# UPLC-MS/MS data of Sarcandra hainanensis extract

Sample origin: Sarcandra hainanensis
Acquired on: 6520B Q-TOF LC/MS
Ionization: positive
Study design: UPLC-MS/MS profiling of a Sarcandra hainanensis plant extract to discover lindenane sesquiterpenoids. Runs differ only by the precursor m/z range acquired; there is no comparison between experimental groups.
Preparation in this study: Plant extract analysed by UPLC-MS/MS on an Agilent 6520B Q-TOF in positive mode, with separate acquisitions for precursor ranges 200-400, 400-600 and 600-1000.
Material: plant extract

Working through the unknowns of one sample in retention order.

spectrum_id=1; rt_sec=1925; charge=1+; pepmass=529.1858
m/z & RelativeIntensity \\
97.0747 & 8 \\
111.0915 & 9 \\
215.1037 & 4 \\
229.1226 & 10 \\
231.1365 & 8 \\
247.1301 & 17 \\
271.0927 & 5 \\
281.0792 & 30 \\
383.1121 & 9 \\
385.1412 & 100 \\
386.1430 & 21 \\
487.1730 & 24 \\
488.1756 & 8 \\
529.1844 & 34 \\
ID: Mass differences fit C2H2O to 487.1730. Fragments with one fitting formula: 111.0915 C6H11N2+.

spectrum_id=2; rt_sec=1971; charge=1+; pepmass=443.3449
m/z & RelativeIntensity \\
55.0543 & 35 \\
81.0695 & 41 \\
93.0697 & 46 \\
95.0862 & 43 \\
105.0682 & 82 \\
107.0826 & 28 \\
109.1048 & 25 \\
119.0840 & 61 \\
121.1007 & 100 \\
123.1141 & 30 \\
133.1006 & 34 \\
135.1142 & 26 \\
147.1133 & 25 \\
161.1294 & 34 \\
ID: Fragments with one fitting formula: 133.1006 C10H13+, 121.1007 C9H13+, 95.0862 C7H11+, 93.0697 C7H9+, 81.0695 C6H9+, 55.0543 C4H7+.

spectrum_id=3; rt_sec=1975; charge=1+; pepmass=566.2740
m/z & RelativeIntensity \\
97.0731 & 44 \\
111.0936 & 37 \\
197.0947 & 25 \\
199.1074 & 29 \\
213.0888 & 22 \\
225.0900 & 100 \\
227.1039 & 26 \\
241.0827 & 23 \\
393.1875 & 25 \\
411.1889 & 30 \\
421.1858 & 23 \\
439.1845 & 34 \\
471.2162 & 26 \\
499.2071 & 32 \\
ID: Not annotated.

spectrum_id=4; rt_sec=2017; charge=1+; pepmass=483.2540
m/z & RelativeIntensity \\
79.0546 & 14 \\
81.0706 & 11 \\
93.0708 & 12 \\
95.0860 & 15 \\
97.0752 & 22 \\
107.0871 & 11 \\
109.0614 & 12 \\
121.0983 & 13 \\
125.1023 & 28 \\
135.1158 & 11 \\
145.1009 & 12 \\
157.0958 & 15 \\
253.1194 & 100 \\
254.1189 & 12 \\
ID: Fragments with one fitting formula: 145.1009 C11H13+, 135.1158 C10H15+, 97.0752 C5H9N2+, 95.0860 C7H11+, 81.0706 C6H9+, 79.0546 C6H7+.

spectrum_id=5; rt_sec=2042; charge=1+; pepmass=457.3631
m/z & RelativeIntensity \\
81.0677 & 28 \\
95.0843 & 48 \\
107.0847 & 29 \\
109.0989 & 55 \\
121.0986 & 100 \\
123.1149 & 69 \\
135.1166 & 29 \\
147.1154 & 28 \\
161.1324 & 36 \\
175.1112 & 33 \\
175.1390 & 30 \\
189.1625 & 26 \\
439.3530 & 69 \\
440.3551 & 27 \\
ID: Best ion formula, uncertain: C30H49O3+. A better scan would help confirm this.

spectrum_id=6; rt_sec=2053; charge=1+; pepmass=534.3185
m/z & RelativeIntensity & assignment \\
60.0813 & 18 & C3H10N+ \\
71.0813 & 9 &  \\
86.0972 & 50 & C5H12N+ \\
93.0703 & 8 & C7H9+ \\
95.0831 & 7 &  \\
97.0752 & 20 &  \\
97.1003 & 11 & C7H13+ \\
104.1058 & 100 & C5H14NO+ \\
107.0863 & 14 &  \\
111.0899 & 11 &  \\
121.1001 & 13 & C9H13+ \\
124.9988 & 27 & C2H6O4P+ \\
125.1015 & 9 &  \\
184.0719 & 88 & C5H15NO4P+ \\
ID: Best ion formula, uncertain: C26H49NO8P+. Likely class: Glycerophospholipids.

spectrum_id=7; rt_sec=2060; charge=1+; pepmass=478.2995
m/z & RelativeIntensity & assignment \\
55.0547 & 14 & C4H7+ \\
67.0537 & 15 & C5H7+ \\
83.0873 & 23 &  \\
97.0750 & 13 &  \\
97.1013 & 39 & C7H13+ \\
107.0843 & 19 & C8H11+ \\
111.0888 & 14 &  \\
125.0956 & 100 & C8H13O+ \\
135.0802 & 18 & C9H11O+ \\
153.0881 & 16 &  \\
171.1000 & 40 & C9H15O3+ \\
185.1133 & 33 &  \\
227.1295 & 15 & C15H17NO+• \\
259.1495 & 38 &  \\
ID: Best ion formula, uncertain: C23H44NO9+.

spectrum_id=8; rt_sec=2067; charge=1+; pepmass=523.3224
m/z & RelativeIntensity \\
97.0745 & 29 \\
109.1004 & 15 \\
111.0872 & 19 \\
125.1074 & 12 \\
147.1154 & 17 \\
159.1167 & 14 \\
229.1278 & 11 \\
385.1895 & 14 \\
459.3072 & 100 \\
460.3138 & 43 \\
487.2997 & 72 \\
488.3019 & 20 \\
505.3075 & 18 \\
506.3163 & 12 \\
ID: Mass differences fit 2 H2O to 487.2997, CH2O2 + H2O to 459.3072. Fragments with one fitting formula: 159.1167 C12H15+, 125.1074 C7H13N2+, 109.1004 C8H13+.

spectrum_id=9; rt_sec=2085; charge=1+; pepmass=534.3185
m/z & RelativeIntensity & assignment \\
60.0820 & 17 &  \\
71.0796 & 7 &  \\
86.0963 & 50 & C5H12N+ \\
93.0717 & 7 &  \\
95.0834 & 10 &  \\
104.1065 & 86 & C5H14NO+ \\
111.0910 & 8 &  \\
124.9999 & 20 & C2H6O4P+ \\
166.0617 & 11 & C5H13NO3P+ \\
184.0727 & 100 & C5H15NO4P+ \\
185.0767 & 6 &  \\
212.1160 & 21 &  \\
404.2306 & 13 &  \\
420.2620 & 8 & C24H39NO3P+ \\
ID: Ion C26H49NO8P+, likely [M+H]+ of C26H48NO8P; structure open. Likely class: Glycerophospholipids.

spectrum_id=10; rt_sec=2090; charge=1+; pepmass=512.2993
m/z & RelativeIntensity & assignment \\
97.0739 & 9 &  \\
97.0999 & 3 &  \\
217.1363 & 3 &  \\
229.1200 & 14 & C15H17O2+ \\
230.1216 & 4 &  \\
231.1394 & 5 &  \\
232.1370 & 3 &  \\
233.1500 & 4 &  \\
247.1319 & 100 & C15H19O3+ \\
248.1345 & 20 &  \\
249.1481 & 24 & C15H21O3+ \\
250.1507 & 5 &  \\
251.1502 & 3 &  \\
495.2791 & 5 &  \\
ID: Ion C30H42NO6+, likely [M+NH4]+ of C30H38O6; structure open. A better scan would help confirm this.

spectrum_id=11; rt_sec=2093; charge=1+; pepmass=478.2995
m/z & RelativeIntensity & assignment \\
55.0536 & 16 & C4H7+ \\
67.0551 & 15 & C5H7+ \\
81.0704 & 16 & C6H9+ \\
83.0847 & 18 & C6H11+ \\
93.0695 & 13 & C7H9+ \\
97.1013 & 58 & C7H13+ \\
107.0876 & 26 &  \\
125.0950 & 100 & C8H13O+ \\
135.0778 & 17 &  \\
153.0892 & 22 & C9H13O2+ \\
171.1001 & 33 & C9H15O3+ \\
185.1154 & 41 & C10H17O3+ \\
227.1271 & 32 & C12H19O4+ \\
259.1525 & 33 & C13H23O5+ \\
ID: Best ion formula, uncertain: C23H44NO9+.

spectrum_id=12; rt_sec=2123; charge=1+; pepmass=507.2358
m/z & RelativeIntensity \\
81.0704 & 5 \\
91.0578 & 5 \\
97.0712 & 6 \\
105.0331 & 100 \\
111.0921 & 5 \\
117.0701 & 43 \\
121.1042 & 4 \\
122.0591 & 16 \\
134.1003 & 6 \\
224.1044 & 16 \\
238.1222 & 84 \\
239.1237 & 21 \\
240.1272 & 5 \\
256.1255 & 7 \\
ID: Fragments with one fitting formula: 117.0701 C9H9+, 111.0921 C6H11N2+.

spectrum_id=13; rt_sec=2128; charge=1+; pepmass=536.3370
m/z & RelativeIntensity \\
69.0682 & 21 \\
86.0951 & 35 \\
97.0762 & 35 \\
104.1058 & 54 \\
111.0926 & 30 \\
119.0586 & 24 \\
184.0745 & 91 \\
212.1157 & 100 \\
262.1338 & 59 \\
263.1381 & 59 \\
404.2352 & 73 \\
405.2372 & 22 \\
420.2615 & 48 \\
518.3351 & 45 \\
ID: Fragments with one fitting formula: 104.1058 C5H14NO+, 97.0762 C5H9N2+, 86.0951 C5H12N+. Often a marker: 104.1058 (choline); isomers are possible.

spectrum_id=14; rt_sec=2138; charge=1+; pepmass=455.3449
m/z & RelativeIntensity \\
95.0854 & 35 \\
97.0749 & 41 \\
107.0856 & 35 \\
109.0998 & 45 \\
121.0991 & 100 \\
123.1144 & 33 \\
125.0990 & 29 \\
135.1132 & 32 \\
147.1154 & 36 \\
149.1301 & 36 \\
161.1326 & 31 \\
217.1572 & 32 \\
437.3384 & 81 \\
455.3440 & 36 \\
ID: Fragments with one fitting formula: 161.1326 C12H17+, 107.0856 C8H11+, 95.0854 C7H11+. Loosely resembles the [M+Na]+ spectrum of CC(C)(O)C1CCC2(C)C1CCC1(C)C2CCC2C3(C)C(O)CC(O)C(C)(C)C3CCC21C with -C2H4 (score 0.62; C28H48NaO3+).

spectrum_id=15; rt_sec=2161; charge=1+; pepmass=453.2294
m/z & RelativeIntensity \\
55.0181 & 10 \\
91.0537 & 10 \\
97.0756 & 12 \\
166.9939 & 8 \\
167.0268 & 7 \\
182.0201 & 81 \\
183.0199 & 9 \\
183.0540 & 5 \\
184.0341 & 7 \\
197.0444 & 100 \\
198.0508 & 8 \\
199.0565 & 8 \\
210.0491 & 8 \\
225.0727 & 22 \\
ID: Fragments with one fitting formula: 97.0756 C5H9N2+, 91.0537 C7H7+, 55.0181 C3H3O+.

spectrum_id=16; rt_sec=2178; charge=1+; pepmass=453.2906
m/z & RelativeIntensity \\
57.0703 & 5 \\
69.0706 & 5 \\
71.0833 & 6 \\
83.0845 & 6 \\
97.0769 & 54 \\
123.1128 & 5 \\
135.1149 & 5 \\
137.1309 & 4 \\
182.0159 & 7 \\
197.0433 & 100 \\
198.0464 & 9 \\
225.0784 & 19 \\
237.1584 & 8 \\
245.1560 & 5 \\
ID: Fragments with one fitting formula: 83.0845 C6H11+, 57.0703 C4H9+.

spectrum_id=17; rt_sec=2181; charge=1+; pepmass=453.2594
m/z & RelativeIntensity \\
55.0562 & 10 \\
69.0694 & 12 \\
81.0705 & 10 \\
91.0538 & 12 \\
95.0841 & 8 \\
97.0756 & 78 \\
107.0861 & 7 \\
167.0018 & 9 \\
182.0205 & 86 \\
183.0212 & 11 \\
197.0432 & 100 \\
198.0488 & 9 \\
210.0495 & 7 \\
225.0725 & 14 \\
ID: Fragments with one fitting formula: 107.0861 C8H11+, 97.0756 C5H9N2+, 91.0538 C7H7+, 81.0705 C6H9+, 69.0694 C5H9+.

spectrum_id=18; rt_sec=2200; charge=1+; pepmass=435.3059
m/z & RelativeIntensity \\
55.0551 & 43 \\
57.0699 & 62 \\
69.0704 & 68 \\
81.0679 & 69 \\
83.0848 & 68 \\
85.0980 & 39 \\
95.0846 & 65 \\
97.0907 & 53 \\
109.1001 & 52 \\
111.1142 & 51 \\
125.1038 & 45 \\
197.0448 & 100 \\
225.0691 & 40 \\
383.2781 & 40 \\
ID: Fragments with one fitting formula: 95.0846 C7H11+, 83.0848 C6H11+, 69.0704 C5H9+, 57.0699 C4H9+, 55.0551 C4H7+. Tentative formulas, best first: C24H44NaO5+ 0.22.

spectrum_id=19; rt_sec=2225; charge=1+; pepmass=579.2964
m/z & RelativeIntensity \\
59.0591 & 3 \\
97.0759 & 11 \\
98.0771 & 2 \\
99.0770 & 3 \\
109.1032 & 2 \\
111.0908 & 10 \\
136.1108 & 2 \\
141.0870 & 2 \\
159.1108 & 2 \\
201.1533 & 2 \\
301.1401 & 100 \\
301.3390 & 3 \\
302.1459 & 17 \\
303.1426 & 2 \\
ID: Fragments with one fitting formula: 111.0908 C6H11N2+, 97.0759 C5H9N2+.

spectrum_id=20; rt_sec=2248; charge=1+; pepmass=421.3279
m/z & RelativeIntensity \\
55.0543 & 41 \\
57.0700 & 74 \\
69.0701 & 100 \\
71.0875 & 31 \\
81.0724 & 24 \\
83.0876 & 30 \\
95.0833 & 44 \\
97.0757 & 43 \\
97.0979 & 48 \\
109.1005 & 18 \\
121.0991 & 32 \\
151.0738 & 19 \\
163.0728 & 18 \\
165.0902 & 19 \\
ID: Fragments with one fitting formula: 109.1005 C8H13+, 97.0757 C5H9N2+, 69.0701 C5H9+, 57.0700 C4H9+, 55.0543 C4H7+.

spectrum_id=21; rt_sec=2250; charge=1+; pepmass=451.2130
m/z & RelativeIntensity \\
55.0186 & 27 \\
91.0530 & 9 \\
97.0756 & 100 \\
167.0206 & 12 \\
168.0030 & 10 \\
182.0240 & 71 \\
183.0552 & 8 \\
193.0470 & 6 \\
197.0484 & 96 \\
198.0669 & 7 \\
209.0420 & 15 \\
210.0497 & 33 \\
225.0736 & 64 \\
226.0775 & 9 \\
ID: Fragments with one fitting formula: 97.0756 C5H9N2+, 55.0186 C3H3O+.

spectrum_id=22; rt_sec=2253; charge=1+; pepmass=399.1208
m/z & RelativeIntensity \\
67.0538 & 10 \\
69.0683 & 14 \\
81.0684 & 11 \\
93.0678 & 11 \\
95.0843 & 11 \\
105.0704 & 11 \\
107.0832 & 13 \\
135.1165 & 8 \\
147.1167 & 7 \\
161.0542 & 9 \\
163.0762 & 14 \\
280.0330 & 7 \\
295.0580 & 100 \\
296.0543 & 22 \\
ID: Fragments with one fitting formula: 147.1167 C11H15+, 135.1165 C10H15+, 105.0704 C8H9+, 69.0683 C5H9+, 67.0538 C5H7+.

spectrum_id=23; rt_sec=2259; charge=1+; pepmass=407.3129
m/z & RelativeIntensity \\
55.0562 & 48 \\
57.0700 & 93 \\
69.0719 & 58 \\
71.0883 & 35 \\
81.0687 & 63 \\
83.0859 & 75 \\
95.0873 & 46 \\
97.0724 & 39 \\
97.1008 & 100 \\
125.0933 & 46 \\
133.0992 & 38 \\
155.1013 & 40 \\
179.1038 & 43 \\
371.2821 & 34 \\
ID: Best ion formula, uncertain: C25H43O4+. Some main peaks are unassigned, so the spectrum may be mixed.

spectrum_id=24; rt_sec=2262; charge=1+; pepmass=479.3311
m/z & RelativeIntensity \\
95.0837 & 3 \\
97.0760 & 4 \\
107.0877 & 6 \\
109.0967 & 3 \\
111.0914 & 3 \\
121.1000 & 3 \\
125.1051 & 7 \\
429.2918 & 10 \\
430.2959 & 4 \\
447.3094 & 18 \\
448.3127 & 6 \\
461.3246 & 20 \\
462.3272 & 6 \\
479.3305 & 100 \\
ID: Best ion formula, uncertain: C26H48NaO6+.

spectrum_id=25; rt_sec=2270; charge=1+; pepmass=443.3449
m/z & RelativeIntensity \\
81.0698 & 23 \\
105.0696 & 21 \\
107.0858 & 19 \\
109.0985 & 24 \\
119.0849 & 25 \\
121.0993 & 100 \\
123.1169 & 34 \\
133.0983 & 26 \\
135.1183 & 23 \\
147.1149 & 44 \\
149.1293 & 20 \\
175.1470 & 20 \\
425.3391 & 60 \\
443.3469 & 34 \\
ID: Fragments with one fitting formula: 123.1169 C9H15+, 119.0849 C9H11+, 107.0858 C8H11+, 105.0696 C8H9+, 81.0698 C6H9+.

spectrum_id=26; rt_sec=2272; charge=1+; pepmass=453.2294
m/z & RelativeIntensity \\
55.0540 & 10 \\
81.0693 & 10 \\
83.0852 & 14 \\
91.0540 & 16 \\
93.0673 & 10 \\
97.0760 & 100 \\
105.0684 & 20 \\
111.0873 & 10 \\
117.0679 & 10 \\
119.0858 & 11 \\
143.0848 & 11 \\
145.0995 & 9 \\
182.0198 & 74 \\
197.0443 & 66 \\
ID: Fragments with one fitting formula: 143.0848 C11H11+, 119.0858 C9H11+, 97.0760 C5H9N2+, 91.0540 C7H7+, 83.0852 C6H11+, 81.0693 C6H9+, 55.0540 C4H7+. Often a marker: 91.0540 (benzyl or tropylium); isomers are possible.

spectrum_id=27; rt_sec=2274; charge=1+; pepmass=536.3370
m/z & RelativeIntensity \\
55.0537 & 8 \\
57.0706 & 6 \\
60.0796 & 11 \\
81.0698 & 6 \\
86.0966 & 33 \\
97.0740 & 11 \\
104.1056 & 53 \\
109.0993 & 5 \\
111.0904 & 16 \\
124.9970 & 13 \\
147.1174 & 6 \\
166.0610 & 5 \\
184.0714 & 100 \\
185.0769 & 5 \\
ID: Fragments with one fitting formula: 147.1174 C11H15+, 104.1056 C5H14NO+, 86.0966 C5H12N+, 81.0698 C6H9+, 60.0796 C3H10N+, 57.0706 C4H9+, 55.0537 C4H7+. Often a marker: 104.1056 (choline); isomers are possible.

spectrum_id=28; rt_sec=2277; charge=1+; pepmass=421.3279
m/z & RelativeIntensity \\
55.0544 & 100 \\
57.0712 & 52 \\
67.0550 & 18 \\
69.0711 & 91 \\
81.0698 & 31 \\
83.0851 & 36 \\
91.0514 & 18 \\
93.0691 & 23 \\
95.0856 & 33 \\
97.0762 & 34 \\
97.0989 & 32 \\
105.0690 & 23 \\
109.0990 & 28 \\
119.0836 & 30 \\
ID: Fragments with one fitting formula: 105.0690 C8H9+, 97.0762 C5H9N2+, 95.0856 C7H11+, 93.0691 C7H9+, 83.0851 C6H11+, 81.0698 C6H9+, 67.0550 C5H7+, 55.0544 C4H7+.

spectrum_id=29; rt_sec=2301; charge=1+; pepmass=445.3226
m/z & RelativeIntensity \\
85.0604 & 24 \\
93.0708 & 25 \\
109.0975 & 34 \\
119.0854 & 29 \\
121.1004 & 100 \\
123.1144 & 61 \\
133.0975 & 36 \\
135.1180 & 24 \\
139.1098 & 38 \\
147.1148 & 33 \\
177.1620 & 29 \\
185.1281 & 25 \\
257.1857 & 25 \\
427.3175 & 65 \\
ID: Fragments with one fitting formula: 121.1004 C9H13+, 119.0854 C9H11+.
